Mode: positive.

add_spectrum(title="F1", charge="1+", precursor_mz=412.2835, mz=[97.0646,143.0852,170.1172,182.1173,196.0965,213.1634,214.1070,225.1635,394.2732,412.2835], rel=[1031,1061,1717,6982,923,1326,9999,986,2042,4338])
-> Composition C26H38NO3+; not identified further. Likely class: Prenol lipids. Confidence 0.99. It comes off at 10.9 min.
Peak assignments: 412.2835: C26H38NO3+ precursor; 394.2732: C26H36NO2+; 225.1635: C17H21+; 213.1634: C16H21+; 196.0965: C10H14NO3+; 182.1173: C10H16NO2+; 170.1172: C9H16NO2+; 143.0852: C11H11+; 97.0646: C6H9O+

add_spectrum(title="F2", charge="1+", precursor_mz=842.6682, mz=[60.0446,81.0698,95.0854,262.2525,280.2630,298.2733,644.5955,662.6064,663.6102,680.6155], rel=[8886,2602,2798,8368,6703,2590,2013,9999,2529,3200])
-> Likely the lipid HexCer 42:2;O4 (C48H91NO10, [M+H]+). Confidence 0.72. It comes off at 10.9 min.
Peak assignments: 680.6155: C42H82NO5+; 662.6064: C42H80NO4+; 644.5955: C42H78NO3+; 298.2733: C18H36NO2+; 280.2630: C18H34NO+; 262.2525: C18H32N+; 95.0854: C7H11+; 81.0698: C6H9+; 60.0446: C2H6NO+

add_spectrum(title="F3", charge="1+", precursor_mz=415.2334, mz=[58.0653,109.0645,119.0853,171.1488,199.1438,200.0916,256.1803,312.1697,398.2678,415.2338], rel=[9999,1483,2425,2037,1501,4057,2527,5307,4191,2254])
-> [M+H]+ of C22H30N4O4; probably Tentoxin, CC(C)CC1NC(=O)C(C)N(C)C(=O)CNC(=O)C(=Cc2ccccc2)N(C)C1=O or a near isomer. Likely class: Carboxylic acids and derivatives. Confidence 0.70. It comes off at 10.9 min.
Ranked candidates for C22H30N4O4 [M+H]+: Tentoxin, CC(C)CC1NC(=O)C(C)N(C)C(=O)CNC(=O)C(=Cc2ccccc2)N(C)C1=O (70%); CC(C)CC1NC(=O)C(=Cc2ccccc2)N(C)C(=O)CNC(=O)C(C)N(C)C1=O (3%); none of these (27%)
Peak assignments: 415.2338: C22H31N4O4+ precursor; 312.1697: C18H22N3O2+; 256.1803: C16H22N3+; 200.0916: C9H14NO4+; 199.1438: C10H19N2O2+; 171.1488: C9H19N2O+; 119.0853: C9H11+; 109.0645: C7H9O+; 58.0653: C3H8N+

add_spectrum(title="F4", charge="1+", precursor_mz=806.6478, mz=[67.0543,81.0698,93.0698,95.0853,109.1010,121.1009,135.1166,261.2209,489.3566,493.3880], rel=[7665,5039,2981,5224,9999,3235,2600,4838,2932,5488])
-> Ion formula probably C48H88NO8+. It comes off at 10.9 min.
Peak assignments: 493.3880: C30H53O5+; 489.3566: C30H49O5+; 261.2209: C18H29O+; 135.1166: C10H15+; 121.1009: C9H13+; 109.1010: C8H13+; 95.0853: C7H11+; 93.0698: C7H9+; 81.0698: C6H9+; 67.0543: C5H7+

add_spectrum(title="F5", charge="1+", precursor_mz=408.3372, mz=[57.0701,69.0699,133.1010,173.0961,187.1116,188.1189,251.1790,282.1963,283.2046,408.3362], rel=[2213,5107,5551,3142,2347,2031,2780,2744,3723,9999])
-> By mass alone: 133.1010 C10H13+, 69.0699 C5H9+, 57.0701 C4H9+. It comes off at 10.8 min.

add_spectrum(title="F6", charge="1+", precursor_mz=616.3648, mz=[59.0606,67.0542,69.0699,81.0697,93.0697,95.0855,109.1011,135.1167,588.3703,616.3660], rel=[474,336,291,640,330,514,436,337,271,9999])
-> Ion C30H51N5NaO7+, likely [M+Na]+ of C30H51N5O7; structure open. This ion alone may not settle the call. Confidence 0.72. It comes off at 10.9 min.
Peak assignments: 616.3660: C30H51N5NaO7+ precursor; 588.3703: C29H51N5NaO6+; 135.1167: C10H15+; 109.1011: C8H13+; 95.0855: C7H11+; 93.0697: C7H9+; 81.0697: C6H9+; 69.0699: C5H9+; 67.0542: C5H7+; 59.0606: C2H7N2+

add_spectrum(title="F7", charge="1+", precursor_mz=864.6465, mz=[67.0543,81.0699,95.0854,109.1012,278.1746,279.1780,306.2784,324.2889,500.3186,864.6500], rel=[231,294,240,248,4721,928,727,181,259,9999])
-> By mass alone: 109.1012 C8H13+, 95.0854 C7H11+, 81.0699 C6H9+. It comes off at 10.9 min.

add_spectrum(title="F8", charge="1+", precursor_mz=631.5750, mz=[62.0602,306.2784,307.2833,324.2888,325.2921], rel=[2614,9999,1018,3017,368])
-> Formula candidates: C40H75N2O3+, score 0.69. If right, neutral C40H74N2O3, [M+H]+. Under C40H75N2O3+: peaks explained: 324.2888 C20H38NO2+, 306.2784 C20H36NO+, 62.0602 C2H8NO+. It comes off at 10.9 min.

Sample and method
Sample origin: Alternaria
Acquired on: Q Exactive
Study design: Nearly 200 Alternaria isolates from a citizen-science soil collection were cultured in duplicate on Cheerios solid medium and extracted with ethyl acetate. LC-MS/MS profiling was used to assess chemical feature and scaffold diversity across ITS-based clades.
Extract: ethyl acetate
Time: 3 weeks
Material: fungal culture extract
Method: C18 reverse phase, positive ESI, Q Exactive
Title: Chemical and Genetic Fungal Diversity
Tags: LCMS, ALTERNARIA
